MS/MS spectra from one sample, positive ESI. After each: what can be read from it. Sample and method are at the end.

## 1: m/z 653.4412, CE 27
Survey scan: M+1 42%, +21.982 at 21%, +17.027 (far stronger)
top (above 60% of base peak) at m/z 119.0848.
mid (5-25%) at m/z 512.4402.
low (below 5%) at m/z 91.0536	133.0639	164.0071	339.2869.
Best ion formula, uncertain: C40H61O7+. Another ion of the same compound would help confirm this. It comes off at 9.3 min.
Peak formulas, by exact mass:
119.0848 C9H11+
339.2869 C21H39O3+

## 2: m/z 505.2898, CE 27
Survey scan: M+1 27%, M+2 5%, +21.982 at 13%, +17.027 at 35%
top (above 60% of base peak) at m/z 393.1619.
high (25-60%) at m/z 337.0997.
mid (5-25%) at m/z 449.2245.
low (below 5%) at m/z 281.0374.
Best ion formula, uncertain: C29H46O3PS+. It comes off at 9.2 min.
Peak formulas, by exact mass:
337.0997 C17H22O3PS+
393.1619 C21H30O3PS+
449.2245 C25H38O3PS+
Possible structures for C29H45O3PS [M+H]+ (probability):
CSP(=O)(Oc1ccc(C(C)(C)C)cc1C(C)(C)C)Oc1ccc(C(C)(C)C)cc1C(C)(C)C (in silico) 16%
other 84%

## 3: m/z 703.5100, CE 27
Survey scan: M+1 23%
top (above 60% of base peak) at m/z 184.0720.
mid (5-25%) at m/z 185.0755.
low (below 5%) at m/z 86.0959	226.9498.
Lipid PC 30:2 (C38H72NO8P, [M+H]+); chains and positions are not fixed. The selected precursor is its M+1 isotope peak. It comes off at 9.3 min.

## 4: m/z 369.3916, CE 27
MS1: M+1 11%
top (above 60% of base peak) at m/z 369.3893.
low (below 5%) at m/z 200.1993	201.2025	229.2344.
The ion is C24H50NO+. The selected precursor is its M+1 isotope peak. It comes off at 9.4 min.

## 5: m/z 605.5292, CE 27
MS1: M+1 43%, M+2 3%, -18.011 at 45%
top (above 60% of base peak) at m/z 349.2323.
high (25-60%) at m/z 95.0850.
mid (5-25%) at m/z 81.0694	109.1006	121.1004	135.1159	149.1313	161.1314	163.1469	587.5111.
Small ions: 163.1469 C12H19+, 161.1314 C12H17+, 149.1313 C11H17+, 135.1159 C10H15+, 121.1004 C9H13+, 109.1006 C8H13+, 95.0850 C7H11+, 81.0694 C6H9+. Formula: undetermined. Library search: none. It comes off at 9.6 min.

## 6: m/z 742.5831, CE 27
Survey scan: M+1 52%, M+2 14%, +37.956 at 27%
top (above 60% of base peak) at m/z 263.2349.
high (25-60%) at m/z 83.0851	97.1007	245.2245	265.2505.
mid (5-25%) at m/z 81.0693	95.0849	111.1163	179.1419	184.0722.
Best ion formula, uncertain: C42H80NO9+. It comes off at 9.2 min.
Peak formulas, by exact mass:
81.0693 C6H9+
83.0851 C6H11+
95.0849 C7H11+
97.1007 C7H13+
111.1163 C8H15+
179.1419 C12H19O+
184.0722 C9H12O4+•
245.2245 C18H29+
263.2349 C18H31O+
265.2505 C18H33O+

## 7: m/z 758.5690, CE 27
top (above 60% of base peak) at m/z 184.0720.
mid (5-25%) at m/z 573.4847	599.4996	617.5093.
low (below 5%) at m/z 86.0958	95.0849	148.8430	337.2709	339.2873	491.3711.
C42H81NO8P+; most likely C42H80NO8P as [M+H]+. No structure assigned. Likely class: Glycerophospholipids. The spectrum may be mixed. It comes off at 9.4 min.
Peak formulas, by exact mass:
184.0720 C5H15NO4P+
337.2709 C21H37O3+
573.4847 C37H65O4+
599.4996 C39H67O4+
617.5093 C39H69O5+

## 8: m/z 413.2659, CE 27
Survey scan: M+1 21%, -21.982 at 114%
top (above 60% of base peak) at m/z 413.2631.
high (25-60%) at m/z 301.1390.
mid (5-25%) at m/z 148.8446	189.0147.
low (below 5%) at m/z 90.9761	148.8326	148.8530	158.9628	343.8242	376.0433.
Tentatively Diisooctyl phthalate, CC(C)CCCCCOC(=O)c1ccccc1C(=O)OCCCCCC(C)C or a related isomer (C24H38O4, [M+Na]+). Likely class: Benzene and substituted derivatives. It comes off at 9.1 min.
Peak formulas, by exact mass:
189.0147 C8H6NaO4+
301.1390 C16H22NaO4+
413.2631 C24H38NaO4+ (precursor)
Possible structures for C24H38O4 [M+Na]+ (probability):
Dioctyl Phthalate, CCCCCCCCOC(=O)c1ccccc1C(=O)OCCCCCCCC 30%
Diisooctyl phthalate, CC(C)CCCCCOC(=O)c1ccccc1C(=O)OCCCCCC(C)C 8%
other 62%

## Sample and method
Species: Helicoverpa armigera
Acquired on: Thermo Fusion Tribrid Orbitrap
Study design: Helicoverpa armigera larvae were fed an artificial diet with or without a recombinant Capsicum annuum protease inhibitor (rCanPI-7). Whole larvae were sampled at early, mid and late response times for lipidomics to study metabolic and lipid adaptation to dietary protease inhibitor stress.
Sample metadata: treatment: artificial diet (control); method: positive mode; medium: artificial diet; material: whole larvae; time: late response (48 h)
Project: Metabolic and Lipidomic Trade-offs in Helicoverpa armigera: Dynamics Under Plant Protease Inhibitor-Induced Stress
